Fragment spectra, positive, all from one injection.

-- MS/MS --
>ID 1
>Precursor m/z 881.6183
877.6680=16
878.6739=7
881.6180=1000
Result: Tentative composition C44H90NaO15+. This ion alone may not settle the call. Observed at 7.6 min.

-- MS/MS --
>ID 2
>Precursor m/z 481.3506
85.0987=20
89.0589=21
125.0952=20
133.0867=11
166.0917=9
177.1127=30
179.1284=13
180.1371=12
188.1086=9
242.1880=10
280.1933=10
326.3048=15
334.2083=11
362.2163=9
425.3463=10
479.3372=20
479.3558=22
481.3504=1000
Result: Ion formula C26H50NaO6+; adduct and structure open. This ion alone may not settle the call. Observed at 7.6 min.

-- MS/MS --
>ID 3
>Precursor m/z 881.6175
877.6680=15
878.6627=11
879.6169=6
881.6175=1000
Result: Tentative composition C44H90NaO15+. This ion alone may not settle the call. Observed at 7.6 min.

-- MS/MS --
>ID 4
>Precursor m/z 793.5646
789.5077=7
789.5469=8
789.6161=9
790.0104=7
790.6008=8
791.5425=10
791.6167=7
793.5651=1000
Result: Tentative composition C40H82NaO13+. This ion alone may not settle the call. Observed at 7.6 min.

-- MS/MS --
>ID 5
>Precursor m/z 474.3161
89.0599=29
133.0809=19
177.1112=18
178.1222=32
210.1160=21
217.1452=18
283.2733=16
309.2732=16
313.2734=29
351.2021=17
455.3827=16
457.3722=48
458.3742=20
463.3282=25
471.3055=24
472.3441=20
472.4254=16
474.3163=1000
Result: Fragments with one fitting formula: 89.0599 C4H9O2+. No confident formula. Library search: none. Observed at 7.6 min.

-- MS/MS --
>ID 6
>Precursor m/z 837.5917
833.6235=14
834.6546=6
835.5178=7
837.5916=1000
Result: Tentative composition C42H86NaO14+. This ion alone may not settle the call. Observed at 7.6 min.

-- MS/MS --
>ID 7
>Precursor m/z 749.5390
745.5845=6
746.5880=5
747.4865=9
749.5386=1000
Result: Tentative composition C38H78NaO12+. This ion alone may not settle the call. Observed at 7.6 min.

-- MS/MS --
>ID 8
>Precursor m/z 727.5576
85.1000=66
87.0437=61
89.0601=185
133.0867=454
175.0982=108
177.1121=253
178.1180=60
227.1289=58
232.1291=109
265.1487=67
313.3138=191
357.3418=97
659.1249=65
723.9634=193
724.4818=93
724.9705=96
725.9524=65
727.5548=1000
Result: Tentative composition C38H79O12+. Observed at 7.6 min.

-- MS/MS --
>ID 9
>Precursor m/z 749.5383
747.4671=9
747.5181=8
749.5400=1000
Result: Tentative composition C38H78NaO12+. This ion alone may not settle the call. Observed at 7.6 min.

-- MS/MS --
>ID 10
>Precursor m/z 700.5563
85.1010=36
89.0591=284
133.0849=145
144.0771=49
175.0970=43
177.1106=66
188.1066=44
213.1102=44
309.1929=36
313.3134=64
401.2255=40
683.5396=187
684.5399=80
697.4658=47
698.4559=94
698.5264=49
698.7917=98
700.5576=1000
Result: Ion C36H78NO11+, likely [M+NH4]+ of C36H74O11; structure open. Observed at 7.6 min.

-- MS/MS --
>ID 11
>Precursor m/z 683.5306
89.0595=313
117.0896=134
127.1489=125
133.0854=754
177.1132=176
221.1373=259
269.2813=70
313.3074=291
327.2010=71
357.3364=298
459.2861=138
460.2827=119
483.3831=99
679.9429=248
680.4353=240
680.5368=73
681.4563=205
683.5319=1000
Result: Tentatively CCCCCCCCCCCCCCCCOCCOCCOCCOCCOCCOCCOCCOCCOCCOCCO or a related isomer (C36H74O11, [M+H]+). Observed at 7.6 min.

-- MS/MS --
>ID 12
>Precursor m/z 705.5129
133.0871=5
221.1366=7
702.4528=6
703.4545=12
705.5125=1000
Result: Tentative composition C36H74NaO11+. This ion alone may not settle the call. Observed at 7.7 min.

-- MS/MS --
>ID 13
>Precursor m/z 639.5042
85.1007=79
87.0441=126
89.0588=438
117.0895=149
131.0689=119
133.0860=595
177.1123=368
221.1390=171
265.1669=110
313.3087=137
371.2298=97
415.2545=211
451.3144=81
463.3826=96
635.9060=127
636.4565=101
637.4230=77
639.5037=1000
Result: Ion C34H71O10+, likely [M+H]+ of C34H70O10; structure open. Estimated probability 0.75. Observed at 7.7 min.
Assigned peaks: 85.1007: C6H13+; 87.0441: C4H7O2+; 313.3087: C20H41O2+; 415.2545: C18H39O10+; 639.5037: C34H71O10+ precursor
Chance of each structure for C34H70O10 [M+H]+: 0.31 CCCCCCCCCCCCCCCCOCCOCCOCCOCCOCCOCCOCCOCCOCCO; 0.03 CC(C)(C)OCCCCCCCCCCCCCCOCCOCCOCCOCCOCCOCCOCCOCCO; 0.66 something else

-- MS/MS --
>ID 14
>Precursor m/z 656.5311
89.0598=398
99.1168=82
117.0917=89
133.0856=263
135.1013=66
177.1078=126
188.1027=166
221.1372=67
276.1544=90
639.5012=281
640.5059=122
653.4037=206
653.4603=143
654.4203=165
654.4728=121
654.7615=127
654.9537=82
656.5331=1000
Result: Ion C34H74NO10+, likely [M+NH4]+ of C34H70O10; structure open. Observed at 7.7 min.

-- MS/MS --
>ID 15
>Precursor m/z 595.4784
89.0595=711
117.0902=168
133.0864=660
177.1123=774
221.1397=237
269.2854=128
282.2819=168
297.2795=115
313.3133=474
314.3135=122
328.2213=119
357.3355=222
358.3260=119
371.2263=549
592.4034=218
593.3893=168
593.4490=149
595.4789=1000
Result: Ion C32H67O9+, likely [M+H]+ of C32H66O9; structure open. This scan alone may not settle the call. Estimated probability 0.76. Observed at 7.7 min.
Assigned peaks: 117.0902: C6H13O2+; 297.2795: C19H37O2+; 357.3355: C22H45O3+; 371.2263: C16H35O9+; 595.4789: C32H67O9+ precursor
Chance of each structure for C32H66O9 [M+H]+: 0.31 CCCCCCCCCCCCCCCCOCCOCCOCCOCCOCCOCCOCCOCCO; 0.04 CC(C)(C)OCCCCCCCCCCCCCCOCCOCCOCCOCCOCCOCCOCCO; 0.65 something else

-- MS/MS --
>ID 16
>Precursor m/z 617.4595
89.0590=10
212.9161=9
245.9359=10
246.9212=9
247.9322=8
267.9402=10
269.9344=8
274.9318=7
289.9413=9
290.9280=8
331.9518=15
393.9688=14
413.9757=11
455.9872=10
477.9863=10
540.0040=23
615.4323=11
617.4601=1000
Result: Tentative composition C32H66NaO9+. This ion alone may not settle the call. Observed at 7.7 min.

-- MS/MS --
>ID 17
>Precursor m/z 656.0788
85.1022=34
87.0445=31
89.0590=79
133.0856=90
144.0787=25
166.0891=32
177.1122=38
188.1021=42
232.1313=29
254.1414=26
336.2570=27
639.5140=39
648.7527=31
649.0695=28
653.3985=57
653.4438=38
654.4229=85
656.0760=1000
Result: Fragments with one fitting formula: 133.0856 C6H13O3+, 89.0590 C4H9O2+, 87.0445 C4H7O2+. No confident formula. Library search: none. Observed at 7.7 min.

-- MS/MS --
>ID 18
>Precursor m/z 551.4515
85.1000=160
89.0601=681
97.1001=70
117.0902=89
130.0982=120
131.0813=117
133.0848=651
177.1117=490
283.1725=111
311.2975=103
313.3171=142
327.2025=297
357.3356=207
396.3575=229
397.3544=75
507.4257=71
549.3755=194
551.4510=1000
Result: Ion C30H63O8+, likely [M+H]+ of C30H62O8; structure open. This scan alone may not settle the call. Estimated probability 0.87. Observed at 7.7 min.
Assigned peaks: 97.1001: C7H13+; 117.0902: C6H13O2+; 357.3356: C22H45O3+; 507.4257: C28H59O7+
Chance of each structure for C30H62O8 [M+H]+: 0.28 CCCCCCCCCCCCCCCCOCCOCCOCCOCCOCCOCCOCCO; 0.72 something else

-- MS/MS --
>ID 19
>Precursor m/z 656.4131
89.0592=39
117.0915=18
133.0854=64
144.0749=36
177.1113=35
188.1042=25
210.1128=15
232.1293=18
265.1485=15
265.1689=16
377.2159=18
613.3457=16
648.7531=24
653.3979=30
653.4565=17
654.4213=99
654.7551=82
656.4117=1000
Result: Fragments with one fitting formula: 117.0915 C6H13O2+, 89.0592 C4H9O2+. No confident formula. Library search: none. Observed at 7.7 min.

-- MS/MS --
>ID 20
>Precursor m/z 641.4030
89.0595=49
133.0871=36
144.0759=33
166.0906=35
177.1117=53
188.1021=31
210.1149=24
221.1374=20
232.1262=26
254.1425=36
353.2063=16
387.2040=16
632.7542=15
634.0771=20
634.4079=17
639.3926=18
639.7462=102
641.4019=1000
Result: Tentative composition C36H58NaO8+. This scan alone may not settle the call. Observed at 7.7 min.

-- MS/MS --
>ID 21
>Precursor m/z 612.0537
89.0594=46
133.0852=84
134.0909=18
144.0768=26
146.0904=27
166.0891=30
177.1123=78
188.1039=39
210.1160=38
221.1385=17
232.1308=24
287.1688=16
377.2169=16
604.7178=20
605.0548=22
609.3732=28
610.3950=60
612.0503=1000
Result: Fragments with one fitting formula: 89.0594 C4H9O2+. No confident formula. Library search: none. Observed at 7.8 min.

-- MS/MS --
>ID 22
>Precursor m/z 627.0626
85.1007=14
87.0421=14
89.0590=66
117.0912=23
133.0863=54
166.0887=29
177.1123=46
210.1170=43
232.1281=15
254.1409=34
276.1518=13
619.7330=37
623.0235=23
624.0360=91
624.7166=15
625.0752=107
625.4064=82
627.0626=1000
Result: Fragments with one fitting formula: 133.0863 C6H13O3+, 117.0912 C6H13O2+, 89.0590 C4H9O2+, 85.1007 C6H13+. No confident formula. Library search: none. Observed at 7.8 min.

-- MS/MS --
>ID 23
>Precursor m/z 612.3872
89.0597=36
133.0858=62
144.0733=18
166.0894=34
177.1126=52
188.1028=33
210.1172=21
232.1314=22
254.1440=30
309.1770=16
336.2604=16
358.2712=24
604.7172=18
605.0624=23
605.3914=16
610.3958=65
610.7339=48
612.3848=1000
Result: Fragments with one fitting formula: 133.0858 C6H13O3+, 89.0597 C4H9O2+. No confident formula. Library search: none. Observed at 7.8 min.

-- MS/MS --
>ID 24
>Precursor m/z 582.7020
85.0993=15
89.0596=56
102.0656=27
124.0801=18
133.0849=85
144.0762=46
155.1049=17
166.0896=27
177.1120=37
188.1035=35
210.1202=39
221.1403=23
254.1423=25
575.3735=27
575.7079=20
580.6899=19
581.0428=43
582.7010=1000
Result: Fragments with one fitting formula: 144.0762 C5H10N3O2+, 102.0656 C3H8N3O+, 89.0596 C4H9O2+. No confident formula. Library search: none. Observed at 7.8 min.

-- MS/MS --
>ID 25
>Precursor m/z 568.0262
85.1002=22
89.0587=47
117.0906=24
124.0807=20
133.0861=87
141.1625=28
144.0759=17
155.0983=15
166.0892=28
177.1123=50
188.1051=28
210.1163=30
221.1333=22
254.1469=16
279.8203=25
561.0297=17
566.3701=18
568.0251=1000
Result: Fragments with one fitting formula: 144.0759 C5H10N3O2+, 133.0861 C6H13O3+, 117.0906 C6H13O2+. No confident formula. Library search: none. Observed at 7.8 min.
